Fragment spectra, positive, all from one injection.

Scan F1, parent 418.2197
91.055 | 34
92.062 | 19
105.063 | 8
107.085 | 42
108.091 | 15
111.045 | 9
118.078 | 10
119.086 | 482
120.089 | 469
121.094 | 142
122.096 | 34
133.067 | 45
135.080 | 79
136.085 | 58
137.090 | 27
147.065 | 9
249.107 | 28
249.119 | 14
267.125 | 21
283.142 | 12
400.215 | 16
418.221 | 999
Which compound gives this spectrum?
Small ions: 119.086 C9H11+, 107.085 C8H11+. No formula scored well. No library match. Eluted at 0.7 min.

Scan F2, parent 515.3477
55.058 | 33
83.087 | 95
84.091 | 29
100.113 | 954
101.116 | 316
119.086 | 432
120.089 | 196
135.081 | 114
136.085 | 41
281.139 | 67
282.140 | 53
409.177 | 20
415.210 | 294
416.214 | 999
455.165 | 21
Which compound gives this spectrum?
Small ions: 119.086 C9H11+, 100.113 C6H14N+. No formula scored well. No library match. Eluted at 0.7 min.

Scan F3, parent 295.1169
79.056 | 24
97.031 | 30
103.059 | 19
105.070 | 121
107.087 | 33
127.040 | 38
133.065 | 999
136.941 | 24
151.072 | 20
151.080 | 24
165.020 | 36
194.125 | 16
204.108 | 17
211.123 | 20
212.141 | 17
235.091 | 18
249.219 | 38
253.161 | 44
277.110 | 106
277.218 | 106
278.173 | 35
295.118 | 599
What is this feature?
Tentative composition C15H19O6+. A better scan would help confirm this. Eluted at 0.8 min.
Peaks: 105.070 C8H9+; 133.065 C9H9O+; 295.118 C15H19O6+ (precursor)

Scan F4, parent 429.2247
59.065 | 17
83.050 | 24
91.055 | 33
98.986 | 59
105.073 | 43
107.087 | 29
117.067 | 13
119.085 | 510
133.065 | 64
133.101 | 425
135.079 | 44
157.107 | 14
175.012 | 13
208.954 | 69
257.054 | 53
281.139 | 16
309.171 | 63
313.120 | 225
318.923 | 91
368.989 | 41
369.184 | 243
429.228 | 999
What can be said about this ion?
Small ions: 133.101 C10H13+, 119.085 C9H11+, 91.055 C7H7+. No formula scored well. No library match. Eluted at 0.8 min.

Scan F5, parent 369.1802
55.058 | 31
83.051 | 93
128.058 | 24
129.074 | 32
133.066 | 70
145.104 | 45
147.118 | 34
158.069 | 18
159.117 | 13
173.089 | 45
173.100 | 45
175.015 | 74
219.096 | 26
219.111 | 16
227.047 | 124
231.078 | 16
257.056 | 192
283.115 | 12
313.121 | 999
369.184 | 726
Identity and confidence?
Tentative composition C21H25N2O4+. A better scan would help confirm this. Eluted at 0.8 min.

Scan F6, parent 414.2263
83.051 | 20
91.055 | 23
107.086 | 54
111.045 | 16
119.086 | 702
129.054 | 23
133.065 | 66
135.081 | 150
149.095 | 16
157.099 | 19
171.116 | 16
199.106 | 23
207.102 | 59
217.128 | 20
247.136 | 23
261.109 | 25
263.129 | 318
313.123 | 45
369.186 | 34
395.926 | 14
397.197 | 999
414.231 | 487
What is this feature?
Ion C24H32NO5+, likely [M+NH4]+ of C24H28O5; structure open. Eluted at 0.8 min.
Peaks: 107.086 C8H11+; 119.086 C9H11+; 133.065 C9H9O+; 135.081 C9H11O+; 207.102 C12H15O3+; 263.129 C15H19O4+; 414.231 C24H32NO5+ (precursor)

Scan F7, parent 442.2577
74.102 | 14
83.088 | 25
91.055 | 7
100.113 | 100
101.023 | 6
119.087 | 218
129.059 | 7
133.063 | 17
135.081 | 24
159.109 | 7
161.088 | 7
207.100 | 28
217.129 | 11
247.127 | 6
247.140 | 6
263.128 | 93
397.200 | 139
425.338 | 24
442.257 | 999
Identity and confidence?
Mass differences fit C2H7N to 397.200. Small ions: 135.081 C9H11O+, 100.113 C6H14N+. No formula scored well. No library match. Eluted at 0.8 min.

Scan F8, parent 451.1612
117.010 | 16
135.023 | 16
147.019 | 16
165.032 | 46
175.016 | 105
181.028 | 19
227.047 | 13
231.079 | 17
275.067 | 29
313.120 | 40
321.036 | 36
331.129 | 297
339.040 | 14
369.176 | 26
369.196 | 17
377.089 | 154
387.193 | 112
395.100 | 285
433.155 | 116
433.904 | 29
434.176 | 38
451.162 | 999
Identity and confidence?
Mass differences fit C4H8 to 395.100. Candidate ion formulas, none certain: C21H28N2O7P+ (score 0.18, explains 82%). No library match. Eluted at 0.8 min.

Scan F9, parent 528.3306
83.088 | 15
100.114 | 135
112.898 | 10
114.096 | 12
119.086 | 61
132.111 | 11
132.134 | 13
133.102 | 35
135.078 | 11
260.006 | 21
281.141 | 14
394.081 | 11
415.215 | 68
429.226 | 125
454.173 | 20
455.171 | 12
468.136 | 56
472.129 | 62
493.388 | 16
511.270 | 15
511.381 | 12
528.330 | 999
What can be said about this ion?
Small ions: 133.102 C10H13+, 119.086 C9H11+. No formula scored well. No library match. Eluted at 0.9 min.

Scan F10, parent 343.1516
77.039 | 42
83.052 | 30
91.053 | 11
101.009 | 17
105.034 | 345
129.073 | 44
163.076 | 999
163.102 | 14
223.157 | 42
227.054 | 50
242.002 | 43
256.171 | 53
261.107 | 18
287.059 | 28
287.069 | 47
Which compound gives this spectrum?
Tentative composition C20H23O5+. Another ion of the same compound would help confirm this. Eluted at 0.9 min.
Peaks: 77.039 C6H5+; 105.034 C7H5O+; 163.076 C10H11O2+

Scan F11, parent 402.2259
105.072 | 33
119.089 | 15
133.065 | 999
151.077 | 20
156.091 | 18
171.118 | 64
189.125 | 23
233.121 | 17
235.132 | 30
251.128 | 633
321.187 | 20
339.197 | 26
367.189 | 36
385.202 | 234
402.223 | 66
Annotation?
Tentative composition C23H32NO5+. Eluted at 0.9 min.
Peaks: 133.065 C9H9O+; 171.118 C13H15+; 251.128 C14H19O4+; 385.202 C23H29O5+ loss of NH3; 402.223 C23H32NO5+ (precursor)

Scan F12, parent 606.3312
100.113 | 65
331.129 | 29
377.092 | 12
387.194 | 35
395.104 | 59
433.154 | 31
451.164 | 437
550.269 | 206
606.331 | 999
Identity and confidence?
Mass differences fit C4H8 to 550.269. Small ions: 100.113 C6H14N+. No formula scored well. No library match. Eluted at 0.9 min.

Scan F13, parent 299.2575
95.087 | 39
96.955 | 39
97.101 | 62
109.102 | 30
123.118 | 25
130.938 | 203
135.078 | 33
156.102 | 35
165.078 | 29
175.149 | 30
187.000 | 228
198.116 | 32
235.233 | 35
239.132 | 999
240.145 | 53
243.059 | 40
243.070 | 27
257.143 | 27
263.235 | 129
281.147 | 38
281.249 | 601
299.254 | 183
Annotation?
Ion formula C18H35O3+; adduct and structure open. A better scan would help confirm this. Eluted at 0.9 min.

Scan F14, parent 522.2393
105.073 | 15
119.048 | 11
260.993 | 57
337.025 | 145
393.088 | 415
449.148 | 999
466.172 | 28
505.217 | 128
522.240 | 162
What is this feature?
Mass differences fit NH3 to 505.217. Candidate ion formulas, none certain: C32H32N3O4+ (score 0.10, explains 71%). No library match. Eluted at 0.9 min.

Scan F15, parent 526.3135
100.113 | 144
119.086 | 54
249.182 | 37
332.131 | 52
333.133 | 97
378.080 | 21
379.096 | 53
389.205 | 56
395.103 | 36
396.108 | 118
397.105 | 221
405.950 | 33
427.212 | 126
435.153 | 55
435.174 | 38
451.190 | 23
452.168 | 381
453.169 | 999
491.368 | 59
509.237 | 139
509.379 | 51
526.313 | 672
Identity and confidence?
Small ions: 119.086 C9H11+, 100.113 C6H14N+. No formula scored well. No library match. Eluted at 0.9 min.

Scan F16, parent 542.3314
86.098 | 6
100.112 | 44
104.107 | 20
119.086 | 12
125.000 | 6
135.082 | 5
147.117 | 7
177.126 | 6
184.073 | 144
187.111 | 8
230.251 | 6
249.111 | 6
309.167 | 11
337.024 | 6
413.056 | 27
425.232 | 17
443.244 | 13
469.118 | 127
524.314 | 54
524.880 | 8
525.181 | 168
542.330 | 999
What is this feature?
Small ions: 119.086 C9H11+, 104.107 C5H14NO+, 100.112 C6H14N+. No formula scored well. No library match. Eluted at 0.9 min.

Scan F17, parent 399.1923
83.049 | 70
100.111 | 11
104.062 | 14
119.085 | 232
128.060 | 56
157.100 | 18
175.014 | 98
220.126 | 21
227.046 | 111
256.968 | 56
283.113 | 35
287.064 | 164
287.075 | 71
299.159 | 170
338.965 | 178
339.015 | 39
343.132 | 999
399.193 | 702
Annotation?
Mass differences fit C4H8 to 343.132. Small ions: 119.085 C9H11+. No formula scored well. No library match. Eluted at 1.0 min.

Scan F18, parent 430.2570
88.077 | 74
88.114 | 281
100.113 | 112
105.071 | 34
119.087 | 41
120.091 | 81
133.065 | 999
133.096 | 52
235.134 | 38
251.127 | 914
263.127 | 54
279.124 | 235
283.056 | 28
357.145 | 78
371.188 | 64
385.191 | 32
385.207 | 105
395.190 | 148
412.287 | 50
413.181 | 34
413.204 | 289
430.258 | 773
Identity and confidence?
Small ions: 100.113 C6H14N+. Candidate ion formulas, none certain: C25H36NO5+ (score 0.44, explains 53%). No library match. Eluted at 1.0 min.

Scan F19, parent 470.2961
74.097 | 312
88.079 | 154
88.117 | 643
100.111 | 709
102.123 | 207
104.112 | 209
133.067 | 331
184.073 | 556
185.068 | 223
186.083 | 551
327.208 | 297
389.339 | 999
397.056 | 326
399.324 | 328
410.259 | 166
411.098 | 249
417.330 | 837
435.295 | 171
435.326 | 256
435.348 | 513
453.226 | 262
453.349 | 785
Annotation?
Small ions: 100.111 C6H14N+, 74.097 C4H12N+. No formula scored well. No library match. Eluted at 1.0 min.

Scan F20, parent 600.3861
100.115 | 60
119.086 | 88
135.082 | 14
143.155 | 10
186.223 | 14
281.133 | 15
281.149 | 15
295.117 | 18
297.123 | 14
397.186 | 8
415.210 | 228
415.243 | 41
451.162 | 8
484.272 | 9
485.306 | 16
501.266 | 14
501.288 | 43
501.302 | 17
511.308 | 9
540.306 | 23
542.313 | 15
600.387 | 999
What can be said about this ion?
Small ions: 119.086 C9H11+. Candidate ion formulas, none certain: C35H54NO7+ (score 0.13, explains 69%). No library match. Eluted at 1.0 min.

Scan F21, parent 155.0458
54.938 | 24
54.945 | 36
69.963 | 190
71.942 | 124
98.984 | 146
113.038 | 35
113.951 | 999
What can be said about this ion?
Likely inorganic or metal-containing ion. Eluted at 1.0 min.

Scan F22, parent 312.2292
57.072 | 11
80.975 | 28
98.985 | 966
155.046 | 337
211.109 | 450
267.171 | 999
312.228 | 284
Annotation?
Ion C14H35NO4P+, likely [M+NH4]+ of C14H31O4P; structure open. Eluted at 1.0 min.
Structure candidates for C14H31O4P [M+NH4]+, most likely first: dibutyl hexyl phosphate, CCCCCCOP(=O)(OCCCC)OCCCC, p=0.11; butyl ethyl octyl phosphate, CCCCCCCCOP(=O)(OCC)OCCCC, p=0.04; something else, p=0.85
Peaks: 98.985 H4O4P+; 155.046 C4H12O4P+; 211.109 C8H20O4P+; 267.171 C12H28O4P+ loss of C2H7N; 312.228 C14H35NO4P+ (precursor)

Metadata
Organism: Homo sapiens
This injection: method: reversed-phase LC-MS, positive mode, QTOF; clinical group: scleroderma, low risk of PAH; material: plasma; treatment: rest
Title: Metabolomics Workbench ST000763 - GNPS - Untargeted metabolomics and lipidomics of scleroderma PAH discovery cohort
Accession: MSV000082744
